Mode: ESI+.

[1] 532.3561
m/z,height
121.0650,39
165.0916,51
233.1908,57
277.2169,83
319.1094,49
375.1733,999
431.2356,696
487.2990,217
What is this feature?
Losses from the precursor: C2H7N to 487.2990. Tentative formulas, best first: C31H51NO4P+ (97% of fragment height). Top candidate: [M+H]+ of C31H50NO4P. Assuming C31H51NO4P+: assigned ions: 487.2990 C29H44O4P+, 431.2356 C25H36O4P+, 375.1733 C21H28O4P+, 319.1094 C17H20O4P+, 233.1908 C16H25O+. It comes off at 363 s.

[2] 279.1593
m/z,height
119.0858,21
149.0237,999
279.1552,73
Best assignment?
[M+H]+ of C16H22O4; a weak lead is Dibutyl phthalate, CCCCOC(=O)c1ccccc1C(=O)OCCCC or something close to it. Likely class: Benzene and substituted derivatives. Estimated probability 0.52. It comes off at 366 s.
Structure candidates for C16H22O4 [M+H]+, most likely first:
  Dibutyl phthalate, CCCCOC(=O)c1ccccc1C(=O)OCCCC, p=52%
  Diisobutyl phthalate, CC(C)COC(=O)c1ccccc1C(=O)OCC(C)C, p=7%
  MEHP, CCCCC(CC)COC(=O)c1ccccc1C(=O)O, p=5%
  other, p=36%
Annotated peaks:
  149.0237: C8H5O3+

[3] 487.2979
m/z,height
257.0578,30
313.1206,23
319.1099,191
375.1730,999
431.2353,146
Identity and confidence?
Tentatively CC(C)(C)c1cc2c(c(C(C)(C)C)c1)OP(=O)(O)Oc1c(cc(C(C)(C)C)cc1C(C)(C)C)C2 (C29H43O4P, [M+H]+). Likely class: Organic phosphoric acids and derivatives. Estimated probability 0.53. It comes off at 370 s.
Structure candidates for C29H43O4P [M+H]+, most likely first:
  CC(C)(C)c1cc2c(c(C(C)(C)C)c1)OP(=O)(O)Oc1c(cc(C(C)(C)C)cc1C(C)(C)C)C2, p=53%
  CC(C)(C)c1ccc2c(C(C)(C)C)c1Cc1c(C(C)(C)C)ccc(c1C(C)(C)C)OP(=O)(O)O2, p=4%
  COP1(=O)Oc2c(cc(C(C)(C)C)cc2C(C)(C)C)-c2cc(C(C)(C)C)cc(C(C)(C)C)c2O1, p=4%
  CC(C)(C)c1cc2c(c(C(C)(C)C)c1)Cc1c(cc(C(C)(C)C)cc1C(C)(C)C)OP(=O)(O)O2, p=4%
  other, p=35%
Annotated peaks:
  431.2353: C25H36O4P+
  375.1730: C21H28O4P+
  319.1099: C17H20O4P+

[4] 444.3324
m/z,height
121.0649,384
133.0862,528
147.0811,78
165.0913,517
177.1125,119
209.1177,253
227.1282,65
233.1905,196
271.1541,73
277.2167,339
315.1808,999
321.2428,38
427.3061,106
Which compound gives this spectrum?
[M+NH4]+ of C24H42O6, probably CC(C)(C)CC(C)(C)c1ccc(OCCOCCOCCOCCOCCO)cc1. Likely class: Benzene and substituted derivatives. Estimated probability 0.71. It comes off at 372 s.
Structure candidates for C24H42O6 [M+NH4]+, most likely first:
  CC(C)(C)CC(C)(C)c1ccc(OCCOCCOCCOCCOCCO)cc1, p=71%
  CCCCCC(C)(C)c1ccc(OCCOCCOCCOCCOCCO)cc1, p=4%
  other, p=25%
Annotated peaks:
  427.3061: C24H43O6+
  315.1808: C16H27O6+ from *c1ccc(OCCOCCOCCOCCOCCO)cc1
  271.1541: C14H23O5+
  233.1905: C16H25O+ from *CCOc1ccc(C(C)(C)CC(C)(C)C)cc1
  227.1282: C12H19O4+
  209.1177: C12H17O3+
  165.0913: C10H13O2+
  147.0811: C10H11O+
  121.0649: C8H9O+

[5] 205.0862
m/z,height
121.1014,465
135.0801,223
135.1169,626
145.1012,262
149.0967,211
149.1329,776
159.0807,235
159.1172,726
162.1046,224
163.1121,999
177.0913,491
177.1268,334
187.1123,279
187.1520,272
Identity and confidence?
Ion formula probably C12H13O3+. A better scan would help confirm this. It comes off at 377 s.

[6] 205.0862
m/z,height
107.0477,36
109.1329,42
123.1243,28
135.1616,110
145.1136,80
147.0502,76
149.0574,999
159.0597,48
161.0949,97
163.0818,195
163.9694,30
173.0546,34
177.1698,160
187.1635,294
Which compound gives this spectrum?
Ion formula probably C12H13O3+. A better scan would help confirm this. Much of the strong signal is not assigned to this ion. It comes off at 378 s.

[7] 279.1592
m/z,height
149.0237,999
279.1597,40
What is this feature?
[M+H]+ of C16H22O4; a weak lead is Dibutyl phthalate, CCCCOC(=O)c1ccccc1C(=O)OCCCC or something close to it. Likely class: Benzene and substituted derivatives. Estimated probability 0.52. It comes off at 386 s.
Structure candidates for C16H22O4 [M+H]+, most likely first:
  Dibutyl phthalate, CCCCOC(=O)c1ccccc1C(=O)OCCCC, p=36%
  Octyl hydrogen phthalate, CCCCCCCCOC(=O)c1ccccc1C(=O)O, p=6%
  Diisobutyl phthalate, CC(C)COC(=O)c1ccccc1C(=O)OCC(C)C, p=5%
  other, p=53%
Annotated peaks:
  279.1597: precursor
  149.0237: C8H5O3+

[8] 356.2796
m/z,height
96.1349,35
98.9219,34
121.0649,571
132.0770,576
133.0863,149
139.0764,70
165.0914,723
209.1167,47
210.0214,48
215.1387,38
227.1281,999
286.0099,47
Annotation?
[M+NH4]+ of C20H34O4; a weak lead is CC(C)(C)CC(C)(C)c1ccc(OCCOCCOCCO)cc1 or something close to it. Estimated probability 0.52. It comes off at 388 s.
Structure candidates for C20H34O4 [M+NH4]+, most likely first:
  CC(C)(C)CC(C)(C)c1ccc(OCCOCCOCCO)cc1, p=43%
  CCCCCC(C)(C)c1ccc(OCCOCCOCCO)cc1, p=6%
  other, p=51%
Annotated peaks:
  227.1281: C12H19O4+
  165.0914: C10H13O2+
  139.0764: C8H11O2+
  121.0649: C8H9O+

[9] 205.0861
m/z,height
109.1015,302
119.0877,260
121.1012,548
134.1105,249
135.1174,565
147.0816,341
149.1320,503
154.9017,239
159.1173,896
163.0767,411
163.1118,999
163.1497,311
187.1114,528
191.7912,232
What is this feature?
Ion formula probably C12H13O3+. A better scan would help confirm this. It comes off at 389 s.

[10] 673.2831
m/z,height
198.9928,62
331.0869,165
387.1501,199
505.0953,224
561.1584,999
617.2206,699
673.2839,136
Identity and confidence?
Losses from the precursor: C4H8 to 617.2206. Tentative formulas, best first: C33H46NaO13+ (94% of fragment height). Top candidate: [M+Na]+ of C33H46O13. Assuming C33H46NaO13+: assigned ions: 617.2206 C29H38NaO13+, 561.1584 C25H30NaO13+, 505.0953 C21H22NaO13+, 387.1501 C14H27O12+, 331.0869 C10H19O12+. It comes off at 398 s.

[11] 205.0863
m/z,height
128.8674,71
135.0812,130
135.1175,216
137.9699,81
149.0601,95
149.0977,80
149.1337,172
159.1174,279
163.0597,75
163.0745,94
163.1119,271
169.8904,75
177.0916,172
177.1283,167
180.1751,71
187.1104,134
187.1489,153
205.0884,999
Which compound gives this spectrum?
Ion formula probably C12H13O3+. A better scan would help confirm this. It comes off at 401 s.

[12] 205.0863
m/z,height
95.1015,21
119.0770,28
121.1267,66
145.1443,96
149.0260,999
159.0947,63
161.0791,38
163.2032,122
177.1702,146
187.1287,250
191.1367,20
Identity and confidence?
Ion formula probably C12H13O3+. A better scan would help confirm this. Much of the strong signal is not assigned to this ion. It comes off at 402 s.

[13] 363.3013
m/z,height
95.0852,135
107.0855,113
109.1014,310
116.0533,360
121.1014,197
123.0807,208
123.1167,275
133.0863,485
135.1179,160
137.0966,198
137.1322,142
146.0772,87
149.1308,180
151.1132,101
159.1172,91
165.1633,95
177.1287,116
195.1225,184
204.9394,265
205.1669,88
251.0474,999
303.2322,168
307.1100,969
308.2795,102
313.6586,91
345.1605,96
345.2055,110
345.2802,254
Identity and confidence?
Ion formula probably C22H39N2O2+. This ion alone may not settle the call. It comes off at 406 s.

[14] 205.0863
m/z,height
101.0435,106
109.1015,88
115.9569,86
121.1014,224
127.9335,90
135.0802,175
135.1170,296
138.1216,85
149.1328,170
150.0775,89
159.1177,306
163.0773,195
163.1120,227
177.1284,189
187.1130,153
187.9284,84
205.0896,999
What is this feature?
Ion formula probably C12H13O3+. A better scan would help confirm this. It comes off at 413 s.

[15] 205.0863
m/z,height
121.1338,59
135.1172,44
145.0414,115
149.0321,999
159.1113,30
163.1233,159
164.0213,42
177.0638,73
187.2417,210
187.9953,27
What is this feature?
Ion formula probably C12H13O3+. A better scan would help confirm this. Much of the strong signal is not assigned to this ion. It comes off at 414 s.

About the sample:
Source: Homo sapiens
Acquired on: LTQ Velos ETD
Material: cerebrospinal fluid
Method: LC-MS/MS lipidomics, positive mode
Clinical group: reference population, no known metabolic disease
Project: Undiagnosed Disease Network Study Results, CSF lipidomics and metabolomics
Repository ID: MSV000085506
